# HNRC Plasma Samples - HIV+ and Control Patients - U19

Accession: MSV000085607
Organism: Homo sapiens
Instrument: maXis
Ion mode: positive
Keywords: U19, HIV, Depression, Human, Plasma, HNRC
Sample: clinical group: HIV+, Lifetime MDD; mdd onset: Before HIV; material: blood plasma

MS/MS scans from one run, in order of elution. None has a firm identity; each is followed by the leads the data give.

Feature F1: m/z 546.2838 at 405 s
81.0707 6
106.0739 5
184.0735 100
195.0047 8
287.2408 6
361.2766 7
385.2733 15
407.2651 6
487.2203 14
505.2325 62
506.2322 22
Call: Peaks explained: 385.2733 C25H37O3+, 195.0047 C5H8O6P+, 184.0735 C5H15NO4P+, 81.0707 C6H9+. C26H45NO9P+; most likely C26H44NO9P as [M+H]+. No structure assigned.

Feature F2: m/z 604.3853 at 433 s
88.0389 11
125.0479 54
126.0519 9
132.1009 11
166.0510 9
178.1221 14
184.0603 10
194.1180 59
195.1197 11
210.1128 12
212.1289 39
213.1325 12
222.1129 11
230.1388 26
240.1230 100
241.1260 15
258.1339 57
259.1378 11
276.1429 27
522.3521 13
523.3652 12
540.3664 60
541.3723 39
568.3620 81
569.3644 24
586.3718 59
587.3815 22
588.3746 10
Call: Low-mass fragments fit 88.0389 C3H6NO2+.

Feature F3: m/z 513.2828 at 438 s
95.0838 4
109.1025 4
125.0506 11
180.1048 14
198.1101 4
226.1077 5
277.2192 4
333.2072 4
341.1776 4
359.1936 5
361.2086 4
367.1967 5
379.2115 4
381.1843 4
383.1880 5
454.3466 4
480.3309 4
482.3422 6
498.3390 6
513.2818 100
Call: Best ion formula, uncertain: C28H42NaO7+. Another ion of the same compound would help confirm this.

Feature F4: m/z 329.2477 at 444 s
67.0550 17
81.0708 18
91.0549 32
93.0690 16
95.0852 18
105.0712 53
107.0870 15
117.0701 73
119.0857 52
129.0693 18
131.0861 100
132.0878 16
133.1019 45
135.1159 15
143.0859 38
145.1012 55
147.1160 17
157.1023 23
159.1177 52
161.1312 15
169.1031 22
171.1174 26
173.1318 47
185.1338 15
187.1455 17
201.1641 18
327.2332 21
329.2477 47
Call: Fragment formulas: 131.0861 C10H11+, 117.0701 C9H9+. Likely the lipid FA 22:6 (C22H32O2, [M+H]+).

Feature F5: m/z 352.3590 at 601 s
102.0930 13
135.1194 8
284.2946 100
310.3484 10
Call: The ion is C23H46NO+. A better scan would help confirm this.
